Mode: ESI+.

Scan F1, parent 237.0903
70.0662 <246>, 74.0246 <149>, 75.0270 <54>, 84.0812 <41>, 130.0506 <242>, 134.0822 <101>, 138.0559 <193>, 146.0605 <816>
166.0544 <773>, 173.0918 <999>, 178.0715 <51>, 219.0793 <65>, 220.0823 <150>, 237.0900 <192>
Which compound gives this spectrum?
By mass alone: 134.0822 C5H12NO3+, 130.0506 C5H8NO3+. Elutes at 148 s. CE 30.

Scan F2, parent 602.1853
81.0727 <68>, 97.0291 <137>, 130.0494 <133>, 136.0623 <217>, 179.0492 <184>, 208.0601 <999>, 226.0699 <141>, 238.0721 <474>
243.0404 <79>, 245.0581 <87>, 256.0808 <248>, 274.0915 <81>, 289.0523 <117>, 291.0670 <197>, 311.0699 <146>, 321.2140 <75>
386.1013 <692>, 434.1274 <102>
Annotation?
By mass alone: 136.0623 C5H6N5+, 97.0291 C5H5O2+. Often a marker: 136.0623 (protonated adenine); isomers are possible. Elutes at 125 s. CE 30.

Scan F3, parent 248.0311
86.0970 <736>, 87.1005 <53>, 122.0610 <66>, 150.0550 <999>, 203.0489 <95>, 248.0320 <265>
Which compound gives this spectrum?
Precursor loses H3PO4 to 150.0550. By mass alone: 150.0550 C8H8NO2+. Elutes at 133 s. CE 30.

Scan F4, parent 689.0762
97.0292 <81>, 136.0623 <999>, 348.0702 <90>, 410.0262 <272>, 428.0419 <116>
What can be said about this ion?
By mass alone: 136.0623 C5H6N5+, 97.0292 C5H5O2+. Often a marker: 136.0623 (protonated adenine); isomers are possible. Elutes at 130 s. CE 30.

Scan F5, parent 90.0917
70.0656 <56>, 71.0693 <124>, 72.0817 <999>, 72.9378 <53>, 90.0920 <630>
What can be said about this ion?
Ion C4H12NO+, likely [M+H]+ of C4H11NO; structure open. Estimated probability 0.80. Elutes at 149 s. CE 30.
Ranked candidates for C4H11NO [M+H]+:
  0.29 Dimethylethanolamine, CN(C)CCO
  0.04 2-(ethylamino)ethanol, CCNCCO
  0.67 something else
Peak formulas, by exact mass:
  72.0817 = C4H10N+
  90.0920 = C4H12NO+ precursor

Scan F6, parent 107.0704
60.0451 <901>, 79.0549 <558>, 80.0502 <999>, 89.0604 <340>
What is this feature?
Ion formula probably C4H11O3+. This spectrum alone may not be enough to confirm it. Much of the strong signal is not assigned to this ion. Elutes at 117 s. CE 30.

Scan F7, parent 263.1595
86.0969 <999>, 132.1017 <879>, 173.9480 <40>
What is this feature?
Ion formula probably C11H23N2O5+. Class: Carboxylic acids and derivatives. Estimated probability 0.88. Elutes at 141 s. CE 30.
Peak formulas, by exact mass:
  86.0969 = C5H12N+
  132.1017 = C6H14NO2+

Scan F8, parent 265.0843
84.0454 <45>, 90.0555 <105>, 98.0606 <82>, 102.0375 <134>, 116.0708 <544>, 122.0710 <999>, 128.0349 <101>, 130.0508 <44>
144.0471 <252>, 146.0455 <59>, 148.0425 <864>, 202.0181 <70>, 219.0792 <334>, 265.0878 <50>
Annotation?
Ion C9H17N2O5S+, likely [M+H]+ of C9H16N2O5S; structure open. Class: Carboxylic acids and derivatives. Estimated probability 0.96. Elutes at 118 s. CE 30.
Ranked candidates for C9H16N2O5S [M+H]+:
  0.12 CC(NC(=O)C(C)SCC(N)C(=O)O)C(=O)O (in silico)
  0.88 something else
Peak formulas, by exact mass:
  84.0454 = C4H6NO+
  90.0555 = C3H8NO2+
  98.0606 = C5H8NO+
  102.0375 = C4H8NS+
  116.0708 = C5H10NO2+
  128.0349 = C5H6NO3+
  130.0508 = C5H8NO3+
  146.0455 = C5H8NO4+
  148.0425 = C5H10NO2S+
  202.0181 = C7H8NO4S+
  265.0878 = C9H17N2O5S+ precursor

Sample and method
Sample origin: Homo sapiens
Mass spectrometer: Agilent 6545 QTOF
Sample metadata: extract: 80% methanol; strain: MDA-MB-231; material: breast cancer cells; genotype: KDM2B knockdown (shKDM2B); chromatography: Reversed phase; Agilent InfityLab Poroshell 120 SB-C18 (100 x 2.1mm, 2.7um)
Project: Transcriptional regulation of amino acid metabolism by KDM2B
